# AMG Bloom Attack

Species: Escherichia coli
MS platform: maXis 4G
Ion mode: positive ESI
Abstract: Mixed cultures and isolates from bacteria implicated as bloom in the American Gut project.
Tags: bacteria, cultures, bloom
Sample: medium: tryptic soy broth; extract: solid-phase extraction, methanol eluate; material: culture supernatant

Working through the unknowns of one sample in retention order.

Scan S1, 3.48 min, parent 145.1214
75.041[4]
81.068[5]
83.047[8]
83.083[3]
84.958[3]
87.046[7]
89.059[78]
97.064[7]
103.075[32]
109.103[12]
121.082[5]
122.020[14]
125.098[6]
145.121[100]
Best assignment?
Likely formula C8H16O2 ([M+H]+, ion C8H17O2+). Likely class: Fatty Acyls. A better scan would help confirm this.
Candidates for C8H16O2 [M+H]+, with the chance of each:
- 0.41 octanoate, CCCCCCCC(=O)O
- 0.08 6-Methylheptanoic acid, CC(C)CCCCC(=O)O
- 0.05 Methyl heptanoate, CCCCCCC(=O)OC
- 0.04 2-Methylheptanoic acid, CCCCCC(C)C(=O)O
- 0.04 5-Methylheptanoic acid, CCC(C)CCCC(=O)O
- 0.38 something else
Assigned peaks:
- m/z 145.121 C8H17O2+ (precursor)
- m/z 103.075 C5H11O2+ (loss of C3H6)
- m/z 97.064 C6H9O+ (loss of C2H8O)
- m/z 83.047 C5H7O+ (loss of C3H10O)
- m/z 81.068 C6H9+ (loss of C2H8O2)

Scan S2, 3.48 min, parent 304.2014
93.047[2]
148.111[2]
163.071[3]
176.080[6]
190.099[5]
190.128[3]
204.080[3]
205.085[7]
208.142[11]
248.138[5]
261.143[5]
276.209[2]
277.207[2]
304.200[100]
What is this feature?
Tentative composition C17H26N3O2+. A better scan would help confirm this.
Candidates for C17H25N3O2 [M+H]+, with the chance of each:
- 0.24 CCCCN(C=O)c1c(CC)nc2c(OCCC)cccn12
- 0.76 something else
Assigned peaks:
- m/z 304.200 C17H26N3O2+ (precursor)
- m/z 276.209 C16H26N3O+ (loss of CO)
- m/z 248.138 C13H18N3O2+ (loss of C4H8)
- m/z 208.142 C11H18N3O+ (loss of C6H8O)
- m/z 176.080 C9H10N3O+ (loss of C8H16O)
- m/z 148.111 C10H14N+ (loss of C7H12N2O2)

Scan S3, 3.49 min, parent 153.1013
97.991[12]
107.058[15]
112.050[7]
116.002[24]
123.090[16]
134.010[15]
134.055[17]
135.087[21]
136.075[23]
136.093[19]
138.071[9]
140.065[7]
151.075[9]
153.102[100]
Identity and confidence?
The ion is C8H13N2O+. A better scan would help confirm this.

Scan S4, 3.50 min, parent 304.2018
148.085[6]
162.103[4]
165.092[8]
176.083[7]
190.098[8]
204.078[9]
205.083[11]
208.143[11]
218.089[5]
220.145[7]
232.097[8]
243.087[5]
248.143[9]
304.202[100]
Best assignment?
Tentative composition C17H26N3O2+. A better scan would help confirm this.
Assigned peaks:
- m/z 304.202 C17H26N3O2+ (precursor)
- m/z 218.089 C11H12N3O2+ (loss of C6H14)
- m/z 208.143 C11H18N3O+ (loss of C6H8O)
- m/z 190.098 C10H12N3O+ (loss of C7H14O)
- m/z 148.085 C8H10N3+ (loss of C9H16O2)

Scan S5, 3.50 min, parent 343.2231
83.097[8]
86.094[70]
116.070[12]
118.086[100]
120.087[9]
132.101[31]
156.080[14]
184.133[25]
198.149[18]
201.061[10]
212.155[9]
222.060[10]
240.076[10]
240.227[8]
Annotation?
Tentative composition C17H31N2O5+. A better scan would help confirm this.
Assigned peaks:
- m/z 198.149 C11H20NO2+ (loss of C6H11NO3)
- m/z 184.133 C10H18NO2+ (loss of C7H13NO3)
- m/z 156.080 C11H10N+ (loss of C6H21NO5)
- m/z 132.101 C6H14NO2+
- m/z 118.086 C5H12NO2+
- m/z 116.070 C5H10NO2+

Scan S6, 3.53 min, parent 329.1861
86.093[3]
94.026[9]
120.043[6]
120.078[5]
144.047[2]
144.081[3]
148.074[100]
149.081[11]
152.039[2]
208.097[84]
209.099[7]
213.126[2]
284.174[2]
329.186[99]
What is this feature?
Tentative composition C19H25N2O3+.
Assigned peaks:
- m/z 329.186 C19H25N2O3+ (precursor)
- m/z 208.097 C11H14NO3+ (loss of C8H11N)
- m/z 148.074 C9H10NO+ (loss of C10H15NO2)
- m/z 120.043 C7H6NO+

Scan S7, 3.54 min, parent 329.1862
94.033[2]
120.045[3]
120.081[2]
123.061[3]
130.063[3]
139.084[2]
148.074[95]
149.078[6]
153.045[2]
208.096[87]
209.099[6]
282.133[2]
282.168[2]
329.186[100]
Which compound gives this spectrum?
Tentative composition C19H25N2O3+.
Assigned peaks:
- m/z 329.186 C19H25N2O3+ (precursor)
- m/z 208.096 C11H14NO3+ (loss of C8H11N)
- m/z 148.074 C9H10NO+ (loss of C10H15NO2)

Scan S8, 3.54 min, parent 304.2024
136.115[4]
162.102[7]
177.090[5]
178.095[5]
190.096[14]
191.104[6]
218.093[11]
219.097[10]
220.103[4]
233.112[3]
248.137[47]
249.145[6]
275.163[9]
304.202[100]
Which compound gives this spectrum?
Likely formula C17H25N3O2 ([M+H]+, ion C17H26N3O2+). A better scan would help confirm this.
Assigned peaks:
- m/z 304.202 C17H26N3O2+ (precursor)
- m/z 248.137 C13H18N3O2+ (loss of C4H8)
- m/z 218.093 C11H12N3O2+ (loss of C6H14)
- m/z 190.096 C10H12N3O+ (loss of C7H14O)
- m/z 178.095 C9H12N3O+ (loss of C8H14O)
- m/z 177.090 C11H13O2+ (loss of C6H13N3)
- m/z 162.102 C9H12N3+ (loss of C8H14O2)

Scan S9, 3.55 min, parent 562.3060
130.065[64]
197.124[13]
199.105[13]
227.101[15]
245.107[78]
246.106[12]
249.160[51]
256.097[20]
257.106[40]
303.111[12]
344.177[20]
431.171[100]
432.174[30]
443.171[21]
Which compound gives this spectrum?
By mass alone: 130.065 C9H8N+. Often a marker: 130.065 (indole methylene); isomers are possible. No formula scored well. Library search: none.

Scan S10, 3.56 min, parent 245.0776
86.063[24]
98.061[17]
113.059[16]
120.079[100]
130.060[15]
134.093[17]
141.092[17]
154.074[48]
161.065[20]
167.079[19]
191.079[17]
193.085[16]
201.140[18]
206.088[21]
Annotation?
By mass alone: 98.061 C5H8NO+. Ranked ion formulas (unconfirmed): C9H13N2O6+ (50% of fragment height). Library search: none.

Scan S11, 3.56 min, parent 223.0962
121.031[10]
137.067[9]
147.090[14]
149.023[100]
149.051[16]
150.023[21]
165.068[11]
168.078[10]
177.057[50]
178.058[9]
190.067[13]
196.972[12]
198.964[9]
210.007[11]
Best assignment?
Likely formula C12H14O4 ([M+H]+, ion C12H15O4+). Much of the strong signal is not assigned to this ion.

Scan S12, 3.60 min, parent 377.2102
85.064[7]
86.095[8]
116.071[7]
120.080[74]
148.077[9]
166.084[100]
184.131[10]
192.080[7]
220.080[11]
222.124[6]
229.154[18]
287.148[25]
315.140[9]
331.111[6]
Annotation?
By mass alone: 116.071 C5H10NO2+, 86.095 C5H12N+. No formula scored well. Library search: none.

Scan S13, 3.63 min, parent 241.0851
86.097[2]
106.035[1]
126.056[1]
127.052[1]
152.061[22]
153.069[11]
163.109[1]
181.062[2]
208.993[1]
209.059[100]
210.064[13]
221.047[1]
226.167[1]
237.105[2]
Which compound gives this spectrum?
Likely formula C15H12O3 ([M+H]+, ion C15H13O3+). A better scan would help confirm this.
Candidates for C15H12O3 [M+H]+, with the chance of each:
- 0.35 Methyl 2-benzoylbenzoate, COC(=O)c1ccccc1C(=O)c1ccccc1
- 0.65 something else
Assigned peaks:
- m/z 209.059 C14H9O2+ (loss of CH4O)
- m/z 153.069 C12H9+ (loss of C3H4O3)

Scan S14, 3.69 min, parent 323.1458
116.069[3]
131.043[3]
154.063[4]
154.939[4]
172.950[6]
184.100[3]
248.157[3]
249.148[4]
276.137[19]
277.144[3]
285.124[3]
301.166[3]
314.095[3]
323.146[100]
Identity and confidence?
By mass alone: 116.069 C5H10NO2+. No formula scored well. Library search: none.

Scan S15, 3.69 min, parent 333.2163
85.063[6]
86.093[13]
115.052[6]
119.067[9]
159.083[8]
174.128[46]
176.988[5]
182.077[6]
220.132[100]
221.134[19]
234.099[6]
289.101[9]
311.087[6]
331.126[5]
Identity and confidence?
Likely formula C19H28N2O3 ([M+H]+, ion C19H29N2O3+). A better scan would help confirm this.
Assigned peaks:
- m/z 220.132 C13H18NO2+ (loss of C6H11NO)
- m/z 174.128 C12H16N+ (loss of C7H13NO3)
- m/z 115.052 C9H7+
- m/z 85.063 C5H9O+

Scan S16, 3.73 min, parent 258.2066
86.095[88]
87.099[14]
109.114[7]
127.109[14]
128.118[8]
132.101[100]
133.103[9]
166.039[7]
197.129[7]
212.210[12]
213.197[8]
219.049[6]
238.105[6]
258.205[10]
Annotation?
Likely formula C14H27NO3 ([M+H]+, ion C14H28NO3+). Likely class: Carboxylic acids and derivatives. A better scan would help confirm this.
Assigned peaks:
- m/z 258.205 C14H28NO3+ (precursor)
- m/z 132.101 C6H14NO2+ (loss of C8H14O)
- m/z 86.095 C5H12N+ (loss of C9H16O3)

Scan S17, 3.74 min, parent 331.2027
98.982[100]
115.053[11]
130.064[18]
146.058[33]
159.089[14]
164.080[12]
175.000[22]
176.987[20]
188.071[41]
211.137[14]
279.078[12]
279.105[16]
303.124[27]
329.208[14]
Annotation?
The ion is C19H27N2O3+. A better scan would help confirm this. Much of the strong signal is not assigned to this ion.

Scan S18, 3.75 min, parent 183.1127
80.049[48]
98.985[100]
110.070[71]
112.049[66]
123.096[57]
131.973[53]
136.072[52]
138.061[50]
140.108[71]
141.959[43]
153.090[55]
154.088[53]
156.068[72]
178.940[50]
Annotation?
By mass alone: 140.108 C8H14NO+. No formula scored well. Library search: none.

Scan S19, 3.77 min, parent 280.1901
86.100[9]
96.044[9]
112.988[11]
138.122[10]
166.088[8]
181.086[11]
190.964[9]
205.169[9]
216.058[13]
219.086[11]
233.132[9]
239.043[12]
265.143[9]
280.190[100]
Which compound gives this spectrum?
The ion is C14H27NNaO3+. Another ion of the same compound would help confirm this.

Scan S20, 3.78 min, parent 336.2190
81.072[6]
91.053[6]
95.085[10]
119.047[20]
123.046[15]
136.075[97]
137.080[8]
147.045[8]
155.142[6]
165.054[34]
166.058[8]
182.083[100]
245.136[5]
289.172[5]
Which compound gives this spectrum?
The ion is C19H30NO4+. A better scan would help confirm this.

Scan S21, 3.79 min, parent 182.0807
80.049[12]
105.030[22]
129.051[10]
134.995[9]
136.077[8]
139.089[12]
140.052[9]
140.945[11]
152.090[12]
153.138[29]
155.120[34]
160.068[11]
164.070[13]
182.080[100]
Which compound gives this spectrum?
Tentative composition C9H12NO3+. May be an in-source fragment.

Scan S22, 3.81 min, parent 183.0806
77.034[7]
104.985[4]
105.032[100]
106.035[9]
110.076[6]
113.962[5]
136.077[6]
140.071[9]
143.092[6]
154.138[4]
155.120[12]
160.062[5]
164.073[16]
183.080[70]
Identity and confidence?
Likely formula C13H10O ([M+H]+, ion C13H11O+).
Candidates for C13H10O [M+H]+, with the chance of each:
- 0.43 Benzophenone, O=C(c1ccccc1)c1ccccc1
- 0.57 something else
Assigned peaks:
- m/z 183.080 C13H11O+ (precursor)
- m/z 105.032 C7H5O+ (loss of C6H6)

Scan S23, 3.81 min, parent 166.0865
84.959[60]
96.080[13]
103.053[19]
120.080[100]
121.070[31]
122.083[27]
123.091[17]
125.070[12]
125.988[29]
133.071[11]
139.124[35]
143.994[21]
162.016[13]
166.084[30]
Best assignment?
Likely formula C9H11NO2 ([M+H]+, ion C9H12NO2+). Much of the strong signal is not assigned to this ion.

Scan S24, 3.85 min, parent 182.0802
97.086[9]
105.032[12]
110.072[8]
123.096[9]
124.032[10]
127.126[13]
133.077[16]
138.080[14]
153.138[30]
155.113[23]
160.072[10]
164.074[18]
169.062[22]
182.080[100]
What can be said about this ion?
Tentative composition C9H12NO3+. A better scan would help confirm this.

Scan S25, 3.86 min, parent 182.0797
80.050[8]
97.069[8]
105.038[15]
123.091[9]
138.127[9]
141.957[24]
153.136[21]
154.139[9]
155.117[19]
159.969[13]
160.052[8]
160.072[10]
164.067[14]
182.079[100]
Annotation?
The ion is C9H12NO3+. A better scan would help confirm this.

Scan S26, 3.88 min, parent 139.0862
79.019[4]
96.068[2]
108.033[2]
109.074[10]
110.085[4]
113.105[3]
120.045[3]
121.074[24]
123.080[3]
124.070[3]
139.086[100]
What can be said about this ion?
The ion is C7H11N2O+. A better scan would help confirm this.

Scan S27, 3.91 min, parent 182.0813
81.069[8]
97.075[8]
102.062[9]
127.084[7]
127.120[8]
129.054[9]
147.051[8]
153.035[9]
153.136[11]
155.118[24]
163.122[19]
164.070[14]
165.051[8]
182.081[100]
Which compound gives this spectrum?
Tentative composition C9H12NO3+.

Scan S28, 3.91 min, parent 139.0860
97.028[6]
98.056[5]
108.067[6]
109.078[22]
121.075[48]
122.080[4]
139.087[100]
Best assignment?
Likely formula C7H10N2O ([M+H]+, ion C7H11N2O+). A better scan would help confirm this.
Assigned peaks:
- m/z 139.087 C7H11N2O+ (precursor)
- m/z 121.075 C7H9N2+ (loss of H2O)

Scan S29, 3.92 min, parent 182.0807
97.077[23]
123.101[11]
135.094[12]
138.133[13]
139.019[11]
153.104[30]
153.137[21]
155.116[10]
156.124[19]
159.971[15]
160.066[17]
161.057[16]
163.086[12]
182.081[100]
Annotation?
Tentative composition C9H12NO3+. A better scan would help confirm this.
